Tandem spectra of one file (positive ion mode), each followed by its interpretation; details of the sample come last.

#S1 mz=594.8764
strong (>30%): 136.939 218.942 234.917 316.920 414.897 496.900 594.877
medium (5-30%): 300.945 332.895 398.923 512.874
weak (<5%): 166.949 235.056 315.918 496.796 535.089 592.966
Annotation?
Reads as inorganic or metal-containing ion. (p = 0.80). Eluted at 0.4 min.

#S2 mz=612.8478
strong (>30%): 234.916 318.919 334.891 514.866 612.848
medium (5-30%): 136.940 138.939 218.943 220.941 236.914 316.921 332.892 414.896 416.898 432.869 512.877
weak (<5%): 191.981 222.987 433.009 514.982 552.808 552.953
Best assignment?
Reads as inorganic or metal-containing ion. (p = 0.80). Eluted at 0.4 min.

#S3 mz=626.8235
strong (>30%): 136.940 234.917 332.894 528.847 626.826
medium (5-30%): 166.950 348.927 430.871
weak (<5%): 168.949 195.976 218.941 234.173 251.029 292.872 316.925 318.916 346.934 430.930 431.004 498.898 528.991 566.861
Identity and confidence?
Reads as inorganic or metal-containing ion. (p = 0.80). Eluted at 0.4 min.

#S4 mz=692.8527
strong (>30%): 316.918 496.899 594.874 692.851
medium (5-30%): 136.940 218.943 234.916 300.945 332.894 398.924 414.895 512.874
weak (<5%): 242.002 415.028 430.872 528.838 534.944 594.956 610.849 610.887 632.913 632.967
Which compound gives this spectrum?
Reads as inorganic or metal-containing ion. (p = 0.80). Eluted at 0.4 min.

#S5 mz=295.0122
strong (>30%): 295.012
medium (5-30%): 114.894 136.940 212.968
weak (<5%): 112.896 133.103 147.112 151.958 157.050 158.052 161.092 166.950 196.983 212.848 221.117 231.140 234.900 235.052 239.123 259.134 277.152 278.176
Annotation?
Reads as inorganic or metal-containing ion. A better scan would help confirm this. (p = 0.78). Eluted at 0.5 min.

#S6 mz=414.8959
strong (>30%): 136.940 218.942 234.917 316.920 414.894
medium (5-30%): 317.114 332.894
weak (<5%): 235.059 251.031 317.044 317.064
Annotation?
Reads as inorganic or metal-containing ion. (p = 0.80). Eluted at 0.5 min.

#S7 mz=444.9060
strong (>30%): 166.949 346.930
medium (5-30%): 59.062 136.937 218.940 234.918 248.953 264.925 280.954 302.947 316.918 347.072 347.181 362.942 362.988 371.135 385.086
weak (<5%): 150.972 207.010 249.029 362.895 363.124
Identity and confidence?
Reads as inorganic or metal-containing ion. A better scan would help confirm this. (p = 0.73). Eluted at 0.5 min.

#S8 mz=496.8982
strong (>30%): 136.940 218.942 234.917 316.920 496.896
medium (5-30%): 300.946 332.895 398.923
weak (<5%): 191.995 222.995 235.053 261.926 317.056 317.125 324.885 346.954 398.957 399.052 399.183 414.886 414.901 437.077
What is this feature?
Reads as inorganic or metal-containing ion. (p = 0.80). Eluted at 0.5 min.

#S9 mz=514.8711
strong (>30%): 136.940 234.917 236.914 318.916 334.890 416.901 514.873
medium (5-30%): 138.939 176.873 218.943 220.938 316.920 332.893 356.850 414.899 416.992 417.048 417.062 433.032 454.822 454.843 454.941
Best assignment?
Reads as inorganic or metal-containing ion. (p = 0.80). Eluted at 0.5 min.

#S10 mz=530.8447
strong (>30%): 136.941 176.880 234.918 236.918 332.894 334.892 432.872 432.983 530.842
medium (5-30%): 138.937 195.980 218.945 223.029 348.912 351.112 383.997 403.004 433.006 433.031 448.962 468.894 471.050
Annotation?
Reads as inorganic or metal-containing ion. (p = 0.80). Eluted at 0.5 min.

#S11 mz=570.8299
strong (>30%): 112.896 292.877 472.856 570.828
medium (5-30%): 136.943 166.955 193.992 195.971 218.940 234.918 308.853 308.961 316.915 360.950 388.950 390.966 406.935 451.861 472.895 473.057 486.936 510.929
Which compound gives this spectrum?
Reads as inorganic or metal-containing ion. A better scan would help confirm this. (p = 0.53). Eluted at 0.5 min.

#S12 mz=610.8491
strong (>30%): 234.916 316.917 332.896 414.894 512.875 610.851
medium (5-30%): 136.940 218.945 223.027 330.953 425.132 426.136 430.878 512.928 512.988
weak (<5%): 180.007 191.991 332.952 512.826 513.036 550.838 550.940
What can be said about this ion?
Reads as inorganic or metal-containing ion. (p = 0.80). Eluted at 0.5 min.

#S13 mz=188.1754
strong (>30%): 72.083 100.077 [C5H10NO+] 171.148 [C9H19N2O+] 188.176 [C9H22N3O+ precursor]
medium (5-30%): 72.046 117.103
weak (<5%): 58.068 84.081 111.084 112.114 114.091 [C6H12NO+] 125.096 128.069 128.107 131.115 143.117 153.092 156.103 170.162 171.106
Which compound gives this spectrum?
The ion is C9H22N3O+. Class: Carboximidic acids and derivatives. A better scan would help confirm this. (p = 0.98). Eluted at 0.5 min.

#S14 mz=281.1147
strong (>30%): 135.081 [C9H11O+] 149.023 [C8H5O3+] 150.025 151.028
medium (5-30%): 69.036 91.056 105.070 [C8H9+] 107.086 [C8H11+] 119.084 129.058 138.971 147.063 147.077 [C5H11N2O3+] 163.099 165.089 206.089 207.013 207.092 221.107 221.150 263.131 263.175
Annotation?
Ion formula probably C13H17N2O5+. This spectrum alone may not be enough to confirm it. (p = 0.78). Eluted at 0.5 min.
Candidates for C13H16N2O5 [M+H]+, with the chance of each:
0.53 H-phe-asp-oh, NC(Cc1ccccc1)C(=O)NC(CC(=O)O)C(=O)O
0.47 other

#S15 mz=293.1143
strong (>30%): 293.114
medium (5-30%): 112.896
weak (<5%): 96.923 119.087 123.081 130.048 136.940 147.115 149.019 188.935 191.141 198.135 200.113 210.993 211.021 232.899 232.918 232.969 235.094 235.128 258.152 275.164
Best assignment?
Reads as inorganic or metal-containing ion. A better scan would help confirm this. (p = 0.77). Eluted at 0.5 min.

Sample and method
Sample origin: Homo sapiens
Time: 24 hours
Dose: 200 uM
Material: cells
Treatment: BSA-oleic acid
Method: positive mode QTOF
Strain: HuH-7_Lok
Genotype: TM6SF2 E167K overexpression
Medium: delipidated serum DMEM
Title: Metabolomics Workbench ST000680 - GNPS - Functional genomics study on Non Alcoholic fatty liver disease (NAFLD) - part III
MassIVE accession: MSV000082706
